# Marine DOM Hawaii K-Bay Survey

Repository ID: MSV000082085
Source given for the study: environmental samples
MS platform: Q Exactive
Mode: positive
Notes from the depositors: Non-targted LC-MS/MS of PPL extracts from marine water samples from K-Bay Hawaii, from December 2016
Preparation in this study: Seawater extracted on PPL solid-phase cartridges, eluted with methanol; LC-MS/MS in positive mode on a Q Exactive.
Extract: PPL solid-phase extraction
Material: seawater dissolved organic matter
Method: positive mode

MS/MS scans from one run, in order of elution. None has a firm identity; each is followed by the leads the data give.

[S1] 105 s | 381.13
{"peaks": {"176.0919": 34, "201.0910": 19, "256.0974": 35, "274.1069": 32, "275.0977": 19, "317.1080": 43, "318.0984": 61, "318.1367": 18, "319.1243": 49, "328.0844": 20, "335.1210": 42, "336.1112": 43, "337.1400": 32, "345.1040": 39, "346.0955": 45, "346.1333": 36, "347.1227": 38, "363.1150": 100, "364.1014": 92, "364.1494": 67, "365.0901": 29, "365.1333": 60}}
No confident formula. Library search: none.

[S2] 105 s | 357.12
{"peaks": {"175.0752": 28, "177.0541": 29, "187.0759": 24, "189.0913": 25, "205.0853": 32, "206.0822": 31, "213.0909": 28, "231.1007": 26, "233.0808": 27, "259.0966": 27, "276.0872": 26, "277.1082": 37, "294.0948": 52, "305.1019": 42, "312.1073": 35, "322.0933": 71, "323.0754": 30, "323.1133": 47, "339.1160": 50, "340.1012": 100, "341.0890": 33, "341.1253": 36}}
Likely calcium adduct ion: CaC13H23N3O6+.

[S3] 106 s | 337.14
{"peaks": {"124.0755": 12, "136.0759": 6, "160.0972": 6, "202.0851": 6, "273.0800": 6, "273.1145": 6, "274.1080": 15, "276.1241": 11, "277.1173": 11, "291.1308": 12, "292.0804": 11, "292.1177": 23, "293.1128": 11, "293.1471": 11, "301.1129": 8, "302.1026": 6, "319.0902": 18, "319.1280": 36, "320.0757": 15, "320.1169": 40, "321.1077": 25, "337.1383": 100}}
Small ions: 160.0972 C7H14NO3+, 136.0759 C8H10NO+. Often a marker: 136.0759 (tyrosine immonium); isomers are possible. No confident formula. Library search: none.

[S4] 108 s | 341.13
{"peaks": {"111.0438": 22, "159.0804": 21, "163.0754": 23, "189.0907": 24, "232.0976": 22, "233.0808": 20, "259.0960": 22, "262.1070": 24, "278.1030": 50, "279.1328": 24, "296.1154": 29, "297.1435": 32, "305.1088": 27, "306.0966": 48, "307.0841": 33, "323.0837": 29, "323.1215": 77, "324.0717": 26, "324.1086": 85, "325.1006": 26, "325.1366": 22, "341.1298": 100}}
Likely metal adduct ion.

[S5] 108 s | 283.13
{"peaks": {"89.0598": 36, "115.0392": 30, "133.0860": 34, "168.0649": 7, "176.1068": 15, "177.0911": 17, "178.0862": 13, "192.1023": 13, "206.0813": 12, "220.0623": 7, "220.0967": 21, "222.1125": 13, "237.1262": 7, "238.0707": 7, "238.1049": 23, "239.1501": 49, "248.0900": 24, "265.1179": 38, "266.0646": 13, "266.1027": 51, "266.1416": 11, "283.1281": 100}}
Small ions: 133.0860 C6H13O3+, 115.0392 C5H7O3+, 89.0598 C4H9O2+. Often a marker: 133.0860 (polyethylene glycol unit), 89.0598 (polyethylene glycol unit); isomers are possible. No confident formula. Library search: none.

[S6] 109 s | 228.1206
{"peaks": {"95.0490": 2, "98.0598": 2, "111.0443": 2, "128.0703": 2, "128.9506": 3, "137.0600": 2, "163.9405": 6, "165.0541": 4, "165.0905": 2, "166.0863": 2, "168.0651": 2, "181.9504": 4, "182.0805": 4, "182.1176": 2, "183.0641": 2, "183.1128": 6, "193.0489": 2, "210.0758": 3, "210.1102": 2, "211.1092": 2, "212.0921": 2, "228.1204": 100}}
No confident formula. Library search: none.

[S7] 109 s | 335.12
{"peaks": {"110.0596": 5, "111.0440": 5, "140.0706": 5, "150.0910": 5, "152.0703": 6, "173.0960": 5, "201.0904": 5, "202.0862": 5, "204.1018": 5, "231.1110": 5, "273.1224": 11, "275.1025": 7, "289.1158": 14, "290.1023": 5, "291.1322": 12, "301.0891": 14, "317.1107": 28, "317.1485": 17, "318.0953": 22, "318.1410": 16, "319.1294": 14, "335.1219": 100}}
No confident formula. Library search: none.

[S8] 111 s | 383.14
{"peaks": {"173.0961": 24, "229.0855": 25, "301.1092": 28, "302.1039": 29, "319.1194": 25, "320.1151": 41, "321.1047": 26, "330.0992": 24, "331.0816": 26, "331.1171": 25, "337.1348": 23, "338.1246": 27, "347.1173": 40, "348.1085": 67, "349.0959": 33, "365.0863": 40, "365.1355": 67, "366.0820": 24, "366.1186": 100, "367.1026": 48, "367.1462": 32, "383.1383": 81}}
No confident formula. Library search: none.

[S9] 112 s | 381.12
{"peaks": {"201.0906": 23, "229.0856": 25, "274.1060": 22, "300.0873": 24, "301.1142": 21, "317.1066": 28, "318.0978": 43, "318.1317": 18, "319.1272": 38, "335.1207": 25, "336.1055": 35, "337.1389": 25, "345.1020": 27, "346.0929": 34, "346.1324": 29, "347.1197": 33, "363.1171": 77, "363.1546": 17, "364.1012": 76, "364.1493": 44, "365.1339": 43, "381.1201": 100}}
No confident formula. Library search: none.

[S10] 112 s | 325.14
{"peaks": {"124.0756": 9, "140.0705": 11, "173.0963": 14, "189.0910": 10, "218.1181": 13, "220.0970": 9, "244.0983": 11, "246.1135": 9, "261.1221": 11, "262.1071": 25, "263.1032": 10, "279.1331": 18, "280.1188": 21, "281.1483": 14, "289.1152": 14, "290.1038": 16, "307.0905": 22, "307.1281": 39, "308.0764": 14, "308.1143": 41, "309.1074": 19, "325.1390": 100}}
No confident formula. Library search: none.

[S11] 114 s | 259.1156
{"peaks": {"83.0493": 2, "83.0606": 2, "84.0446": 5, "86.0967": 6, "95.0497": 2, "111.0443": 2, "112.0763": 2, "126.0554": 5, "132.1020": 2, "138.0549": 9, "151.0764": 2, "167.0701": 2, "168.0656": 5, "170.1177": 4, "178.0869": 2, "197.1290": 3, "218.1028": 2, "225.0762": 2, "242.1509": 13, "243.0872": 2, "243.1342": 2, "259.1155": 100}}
Small ions: 138.0549 C7H8NO2+, 126.0554 C6H8NO2+, 112.0763 C6H10NO+, 95.0497 C6H7O+, 86.0967 C5H12N+, 84.0446 C4H6NO+, 83.0606 C4H7N2+, 83.0493 C5H7O+. Often a marker: 86.0967 (leucine or isoleucine immonium), 84.0446 (glutamate or glutamine fragment); isomers are possible. No confident formula. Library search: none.

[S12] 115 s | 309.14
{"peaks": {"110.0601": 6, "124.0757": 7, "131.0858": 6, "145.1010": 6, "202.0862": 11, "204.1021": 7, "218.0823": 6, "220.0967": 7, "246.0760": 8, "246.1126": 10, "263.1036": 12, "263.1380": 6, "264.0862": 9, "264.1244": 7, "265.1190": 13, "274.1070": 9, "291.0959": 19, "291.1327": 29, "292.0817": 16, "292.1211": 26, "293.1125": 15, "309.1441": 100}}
Likely calcium adduct ion: CaC12H29O4S+.

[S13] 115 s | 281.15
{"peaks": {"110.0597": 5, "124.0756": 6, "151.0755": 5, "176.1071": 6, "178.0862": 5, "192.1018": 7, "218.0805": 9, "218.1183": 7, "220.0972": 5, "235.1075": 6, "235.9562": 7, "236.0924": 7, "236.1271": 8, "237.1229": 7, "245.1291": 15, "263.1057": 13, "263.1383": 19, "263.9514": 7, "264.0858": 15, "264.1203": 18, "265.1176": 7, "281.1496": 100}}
No confident formula. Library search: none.

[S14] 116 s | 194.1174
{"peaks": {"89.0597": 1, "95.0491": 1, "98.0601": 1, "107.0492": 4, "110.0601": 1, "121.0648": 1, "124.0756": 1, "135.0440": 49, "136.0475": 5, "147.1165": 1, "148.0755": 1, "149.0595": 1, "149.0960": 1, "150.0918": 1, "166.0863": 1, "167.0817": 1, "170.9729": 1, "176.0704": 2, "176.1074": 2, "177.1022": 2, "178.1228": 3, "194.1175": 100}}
Small ions: 107.0492 C7H7O+. No confident formula. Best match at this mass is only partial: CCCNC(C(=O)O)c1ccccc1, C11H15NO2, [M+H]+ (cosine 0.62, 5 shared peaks).

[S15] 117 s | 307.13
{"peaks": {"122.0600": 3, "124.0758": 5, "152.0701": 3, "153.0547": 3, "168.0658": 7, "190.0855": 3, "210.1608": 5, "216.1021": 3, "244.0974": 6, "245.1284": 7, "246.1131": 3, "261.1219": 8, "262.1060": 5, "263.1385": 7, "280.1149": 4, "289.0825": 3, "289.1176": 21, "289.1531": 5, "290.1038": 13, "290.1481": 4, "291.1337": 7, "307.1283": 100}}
Likely calcium adduct ion: CaC12H24N2O3Na+.

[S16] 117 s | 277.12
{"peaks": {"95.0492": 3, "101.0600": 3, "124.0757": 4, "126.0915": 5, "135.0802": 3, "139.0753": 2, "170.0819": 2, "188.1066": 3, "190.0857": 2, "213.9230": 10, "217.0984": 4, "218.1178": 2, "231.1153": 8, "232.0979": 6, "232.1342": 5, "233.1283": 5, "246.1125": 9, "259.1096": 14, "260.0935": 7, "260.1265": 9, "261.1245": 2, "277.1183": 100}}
Likely calcium adduct ion: CaC11H22N2O2Na+.

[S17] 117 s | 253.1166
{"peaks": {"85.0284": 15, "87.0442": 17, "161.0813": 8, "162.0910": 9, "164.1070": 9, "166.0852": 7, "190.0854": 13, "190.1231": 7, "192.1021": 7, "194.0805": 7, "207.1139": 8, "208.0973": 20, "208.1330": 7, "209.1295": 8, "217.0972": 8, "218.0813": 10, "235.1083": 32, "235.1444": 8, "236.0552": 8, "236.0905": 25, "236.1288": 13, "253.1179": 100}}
Small ions: 164.1070 C10H14NO+, 87.0442 C4H7O2+, 85.0284 C4H5O2+. No confident formula. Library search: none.

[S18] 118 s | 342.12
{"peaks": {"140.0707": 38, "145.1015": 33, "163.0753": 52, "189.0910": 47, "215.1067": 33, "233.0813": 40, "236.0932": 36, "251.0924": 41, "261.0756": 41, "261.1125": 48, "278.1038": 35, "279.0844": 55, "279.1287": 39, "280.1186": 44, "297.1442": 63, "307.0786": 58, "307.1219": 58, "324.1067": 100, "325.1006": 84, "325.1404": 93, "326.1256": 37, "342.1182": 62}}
Small ions: 145.1015 C11H13+, 140.0707 C7H10NO2+. No confident formula. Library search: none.

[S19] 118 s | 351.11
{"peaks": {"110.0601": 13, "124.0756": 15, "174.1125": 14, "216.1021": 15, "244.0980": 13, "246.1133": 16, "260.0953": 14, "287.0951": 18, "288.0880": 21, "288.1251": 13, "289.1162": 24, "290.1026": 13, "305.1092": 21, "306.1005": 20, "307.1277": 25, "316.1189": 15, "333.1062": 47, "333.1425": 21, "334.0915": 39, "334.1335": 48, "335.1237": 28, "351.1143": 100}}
Small ions: 110.0601 C6H8NO+. No confident formula. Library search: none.

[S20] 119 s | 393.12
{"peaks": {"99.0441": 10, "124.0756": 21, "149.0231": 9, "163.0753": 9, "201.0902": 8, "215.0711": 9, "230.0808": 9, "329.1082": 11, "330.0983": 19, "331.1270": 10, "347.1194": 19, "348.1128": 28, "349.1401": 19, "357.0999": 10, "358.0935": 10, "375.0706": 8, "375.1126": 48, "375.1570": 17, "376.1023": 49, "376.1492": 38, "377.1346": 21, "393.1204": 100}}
Small ions: 99.0441 C5H7O2+. No confident formula. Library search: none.

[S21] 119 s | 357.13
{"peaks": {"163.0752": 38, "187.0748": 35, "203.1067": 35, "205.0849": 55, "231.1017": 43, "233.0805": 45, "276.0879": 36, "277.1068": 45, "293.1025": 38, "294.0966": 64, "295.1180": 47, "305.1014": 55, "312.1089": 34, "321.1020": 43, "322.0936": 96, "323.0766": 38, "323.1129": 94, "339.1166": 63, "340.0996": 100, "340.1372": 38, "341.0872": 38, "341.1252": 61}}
Likely calcium adduct ion: CaC12H26N2O6Na+.

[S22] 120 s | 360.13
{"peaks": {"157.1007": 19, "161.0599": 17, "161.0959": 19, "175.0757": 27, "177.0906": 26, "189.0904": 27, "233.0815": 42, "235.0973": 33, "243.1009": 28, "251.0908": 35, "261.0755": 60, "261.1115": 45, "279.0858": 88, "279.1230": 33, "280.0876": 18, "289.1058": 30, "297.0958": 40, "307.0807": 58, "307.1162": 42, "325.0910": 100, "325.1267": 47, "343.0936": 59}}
Small ions: 157.1007 C12H13+. No confident formula. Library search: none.
